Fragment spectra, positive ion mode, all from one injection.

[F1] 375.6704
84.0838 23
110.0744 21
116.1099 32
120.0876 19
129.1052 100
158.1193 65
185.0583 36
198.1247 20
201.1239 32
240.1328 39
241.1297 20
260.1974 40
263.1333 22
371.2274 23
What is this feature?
Unknown. Retention time: 183 s.

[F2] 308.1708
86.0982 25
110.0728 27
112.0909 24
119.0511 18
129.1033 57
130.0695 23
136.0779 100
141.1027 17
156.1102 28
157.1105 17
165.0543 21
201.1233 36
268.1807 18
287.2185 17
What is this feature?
Best ion formula, uncertain: C14H22N5O3+. This spectrum alone may not be enough to confirm it. Much of the strong signal is not assigned to this ion. Retention time: 189 s.

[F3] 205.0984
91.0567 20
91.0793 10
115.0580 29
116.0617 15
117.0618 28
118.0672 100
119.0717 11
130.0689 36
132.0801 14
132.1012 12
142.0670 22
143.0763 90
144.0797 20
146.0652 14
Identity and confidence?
Small ions: 132.0801 C9H10N+. Retention time: 132 s.

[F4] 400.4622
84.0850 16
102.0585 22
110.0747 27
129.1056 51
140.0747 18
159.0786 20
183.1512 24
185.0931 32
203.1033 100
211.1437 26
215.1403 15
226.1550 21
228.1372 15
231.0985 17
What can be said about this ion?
No confident match or formula. Retention time: 172 s.

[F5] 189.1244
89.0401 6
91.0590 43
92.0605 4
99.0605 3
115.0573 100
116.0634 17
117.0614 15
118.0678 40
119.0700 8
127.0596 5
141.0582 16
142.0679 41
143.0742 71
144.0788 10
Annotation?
Best ion formula, uncertain: C8H17N2O3+. Much of the strong signal is not assigned to this ion. Retention time: 36 s.

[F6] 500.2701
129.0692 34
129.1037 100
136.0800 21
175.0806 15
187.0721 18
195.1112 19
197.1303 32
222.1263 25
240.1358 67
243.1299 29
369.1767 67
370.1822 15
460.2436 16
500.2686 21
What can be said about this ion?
Small ions: 129.0692 C10H9+. Retention time: 170 s.

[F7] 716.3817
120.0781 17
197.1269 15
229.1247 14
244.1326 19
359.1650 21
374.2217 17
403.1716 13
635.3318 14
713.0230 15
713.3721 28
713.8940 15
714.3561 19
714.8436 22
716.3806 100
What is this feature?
Likely formula C31H53N7O12 ([M+H]+, ion C31H54N7O12+). A better scan would help confirm this. Confidence 0.75. Retention time: 205 s.
Annotated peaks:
  197.1269 C8H15N5O+•
  244.1326 C15H18NO2+
  403.1716 C17H27N2O9+
  716.3806 precursor

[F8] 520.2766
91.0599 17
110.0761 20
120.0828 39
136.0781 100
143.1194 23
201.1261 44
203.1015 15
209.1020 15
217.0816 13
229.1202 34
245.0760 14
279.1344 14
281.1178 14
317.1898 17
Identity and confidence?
Best ion formula, uncertain: C25H38N5O7+. A better scan would help confirm this. Confidence 0.68. Retention time: 199 s.
Annotated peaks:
  203.1015 C8H15N2O4+
  217.0816 C8H13N2O5+
  229.1202 C13H15N3O+•
  245.0760 C9H13N2O6+
  279.1344 C14H19N2O4+
  281.1178 C18H17O3+

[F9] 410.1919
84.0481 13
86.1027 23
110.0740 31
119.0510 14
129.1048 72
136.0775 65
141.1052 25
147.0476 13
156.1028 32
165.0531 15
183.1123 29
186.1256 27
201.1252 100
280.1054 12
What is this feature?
Best ion formula, uncertain: C19H28N3O7+. Retention time: 187 s.

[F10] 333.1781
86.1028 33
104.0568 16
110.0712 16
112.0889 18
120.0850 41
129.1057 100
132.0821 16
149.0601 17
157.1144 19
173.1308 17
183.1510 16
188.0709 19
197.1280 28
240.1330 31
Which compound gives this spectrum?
Best ion formula, uncertain: C16H26N2NaO4+. A better scan would help confirm this. Much of the strong signal is not assigned to this ion. Retention time: 186 s.

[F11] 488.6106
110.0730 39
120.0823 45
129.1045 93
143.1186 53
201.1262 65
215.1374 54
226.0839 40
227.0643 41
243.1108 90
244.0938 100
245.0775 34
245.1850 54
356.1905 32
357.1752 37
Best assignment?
Small ions: 143.1186 C7H15N2O+. Retention time: 201 s.

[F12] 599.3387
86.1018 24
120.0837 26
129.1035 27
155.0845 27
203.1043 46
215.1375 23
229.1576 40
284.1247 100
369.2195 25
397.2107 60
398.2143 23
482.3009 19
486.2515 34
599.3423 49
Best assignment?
Best ion formula, uncertain: C27H47N6O9+. A better scan would help confirm this. Confidence 0.76. Retention time: 200 s.
Annotated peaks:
  155.0845 C12H11+
  203.1043 C9H11N6+
  229.1576 C16H21O+
  284.1247 C12H18N3O5+
  397.2107 C20H31NO7+•
  599.3423 precursor

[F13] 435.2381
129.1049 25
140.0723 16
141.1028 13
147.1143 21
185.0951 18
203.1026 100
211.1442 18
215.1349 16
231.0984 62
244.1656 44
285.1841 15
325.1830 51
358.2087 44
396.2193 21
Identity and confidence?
Probably not a sample metabolite as such: magnesium adduct ion, MgC15H38N3O8Na+. Confidence 0.59. Retention time: 170 s.

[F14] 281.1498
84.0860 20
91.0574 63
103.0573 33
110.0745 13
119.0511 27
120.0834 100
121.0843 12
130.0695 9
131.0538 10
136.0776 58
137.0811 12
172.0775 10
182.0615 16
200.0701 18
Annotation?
The ion is C14H21N2O4+. A better scan would help confirm this. Much of the strong signal is not assigned to this ion. Retention time: 36 s.

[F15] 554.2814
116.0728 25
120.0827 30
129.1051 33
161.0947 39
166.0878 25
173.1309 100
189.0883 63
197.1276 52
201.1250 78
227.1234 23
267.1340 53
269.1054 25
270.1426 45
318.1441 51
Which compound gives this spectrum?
Likely formula C25H39N5O9 ([M+H]+, ion C25H40N5O9+). A better scan would help confirm this. Confidence 0.75. Retention time: 206 s.
Annotated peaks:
  161.0947 C9H11N3+•
  189.0883 C10H11N3O+•
  197.1276 C10H17N2O2+
  201.1250 C12H15N3+•
  227.1234 C7H19N2O6+
  267.1340 C13H19N2O4+
  269.1054 C19H13N2+
  318.1441 C16H20N3O4+

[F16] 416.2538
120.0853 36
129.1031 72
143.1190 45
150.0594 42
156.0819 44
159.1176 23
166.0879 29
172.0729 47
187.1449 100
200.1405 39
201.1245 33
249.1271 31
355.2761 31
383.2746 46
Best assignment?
Small ions: 159.1176 C12H15+, 129.1031 C6H13N2O+. Retention time: 201 s.

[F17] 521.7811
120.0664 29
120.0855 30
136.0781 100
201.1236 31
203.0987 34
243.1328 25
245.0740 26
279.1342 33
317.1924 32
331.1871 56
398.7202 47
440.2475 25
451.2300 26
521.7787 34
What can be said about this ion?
Small ions: 120.0664 C4H10NO3+. Retention time: 200 s.

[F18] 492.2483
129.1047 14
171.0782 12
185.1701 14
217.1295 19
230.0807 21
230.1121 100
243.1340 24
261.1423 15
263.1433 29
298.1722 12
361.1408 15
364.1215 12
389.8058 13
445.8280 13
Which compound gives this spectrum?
Best ion formula, uncertain: C28H34N3O5+. Confidence 0.55. Retention time: 169 s.
Annotated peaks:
  171.0782 C10H9N3+•
  230.0807 C13H12NO3+
  230.1121 C9H16N3O4+
  243.1340 C11H19N2O4+
  263.1433 C19H19O+
  298.1722 C23H22+•

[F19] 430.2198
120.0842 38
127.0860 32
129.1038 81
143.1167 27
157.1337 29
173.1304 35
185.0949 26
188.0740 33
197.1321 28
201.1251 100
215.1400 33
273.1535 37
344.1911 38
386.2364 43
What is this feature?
Unknown. Retention time: 212 s.

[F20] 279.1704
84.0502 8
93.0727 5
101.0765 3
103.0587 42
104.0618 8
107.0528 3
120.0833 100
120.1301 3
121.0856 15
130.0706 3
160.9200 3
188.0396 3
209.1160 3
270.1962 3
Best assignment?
The ion is C15H23N2O3+. A better scan would help confirm this. Much of the strong signal is not assigned to this ion. Retention time: 201 s.

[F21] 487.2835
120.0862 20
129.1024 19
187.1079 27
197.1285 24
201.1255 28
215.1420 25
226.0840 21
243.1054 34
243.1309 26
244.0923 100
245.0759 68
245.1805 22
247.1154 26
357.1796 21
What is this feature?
No annotation. Retention time: 202 s.

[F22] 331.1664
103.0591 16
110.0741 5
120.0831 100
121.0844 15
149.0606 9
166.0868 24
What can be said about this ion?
Best ion formula, uncertain: C18H23N2O4+. This ion alone may not settle the call. Much of the strong signal is not assigned to this ion. Retention time: 34 s.

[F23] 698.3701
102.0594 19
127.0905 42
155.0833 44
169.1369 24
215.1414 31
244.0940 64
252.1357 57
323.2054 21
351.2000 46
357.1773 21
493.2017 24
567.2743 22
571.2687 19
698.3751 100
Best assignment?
Best ion formula, uncertain: C31H52N7O11+. A better scan would help confirm this. Confidence 0.74. Retention time: 199 s.
Annotated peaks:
  493.2017 C21H29N6O8+
  567.2743 C25H39N6O9+
  571.2687 C24H39N6O10+
  698.3751 precursor

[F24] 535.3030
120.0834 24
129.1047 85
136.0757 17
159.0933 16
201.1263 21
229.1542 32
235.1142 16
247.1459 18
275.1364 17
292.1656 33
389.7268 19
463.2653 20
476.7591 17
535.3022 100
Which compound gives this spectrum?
Unassigned. Retention time: 193 s.

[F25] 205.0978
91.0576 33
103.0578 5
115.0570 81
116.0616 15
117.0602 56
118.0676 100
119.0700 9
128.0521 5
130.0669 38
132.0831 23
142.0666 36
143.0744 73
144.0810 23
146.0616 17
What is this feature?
Best ion formula, uncertain: C11H13N2O2+. A better scan would help confirm this. Much of the strong signal is not assigned to this ion. Retention time: 38 s.

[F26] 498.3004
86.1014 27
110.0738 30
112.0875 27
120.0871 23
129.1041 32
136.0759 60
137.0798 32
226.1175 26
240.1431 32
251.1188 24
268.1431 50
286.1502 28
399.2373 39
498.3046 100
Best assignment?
Best ion formula, uncertain: C22H40N7O6+. A better scan would help confirm this. Confidence 0.69. Retention time: 192 s.
Chance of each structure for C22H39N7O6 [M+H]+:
  CC(C)CC(NC(=O)C(CCCNC(=N)N)NC(=O)C1CCC(=O)N1)C(=O)NC(C(=O)O)C(C)C (in silico): 0.08
  CCC(C)C(NC(=O)C(CCCNC(=N)N)NC(=O)C1CCC(=O)N1)C(=O)NC(C(=O)O)C(C)C (in silico): 0.03
  something else: 0.89
Annotated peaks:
  112.0875 C5H10N3+
  136.0759 C8H10NO+
  137.0798 C5H13O4+
  226.1175 C10H16N3O3+
  240.1431 C9H22NO6+
  251.1188 C16H15N2O+
  268.1431 C16H18N3O+
  286.1502 C11H20N5O4+
  498.3046 precursor

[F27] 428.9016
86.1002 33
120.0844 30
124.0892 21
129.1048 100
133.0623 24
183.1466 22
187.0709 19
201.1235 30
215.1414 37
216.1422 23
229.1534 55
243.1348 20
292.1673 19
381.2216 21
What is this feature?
Unknown. Retention time: 186 s.

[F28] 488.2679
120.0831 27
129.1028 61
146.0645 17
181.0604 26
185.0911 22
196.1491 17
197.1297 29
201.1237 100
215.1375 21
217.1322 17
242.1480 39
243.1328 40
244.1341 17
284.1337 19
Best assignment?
Likely formula C21H37N5O8 ([M+H]+, ion C21H38N5O8+). A better scan would help confirm this. Confidence 0.76. Retention time: 208 s.
Annotated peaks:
  129.1028 C6H13N2O+
  181.0604 C8H9N2O3+
  185.0911 C8H13N2O3+
  201.1237 C9H17N2O3+
  243.1328 C11H19N2O4+

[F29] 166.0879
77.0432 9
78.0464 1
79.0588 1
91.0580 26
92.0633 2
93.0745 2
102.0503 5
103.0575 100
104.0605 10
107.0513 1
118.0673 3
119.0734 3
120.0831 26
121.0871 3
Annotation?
Best ion formula, uncertain: C9H12NO2+. Much of the strong signal is not assigned to this ion. Retention time: 30 s.

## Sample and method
Organism or sample type: Homo sapiens
Acquired on: maXis
This injection: clinical group: cystic fibrosis; extract: ethyl acetate and methanol; material: sputum; method: Bruker maXis Impact II, C18 reversed-phase LC-MS/MS
Data set: Longitudinal CF Sputum Samples
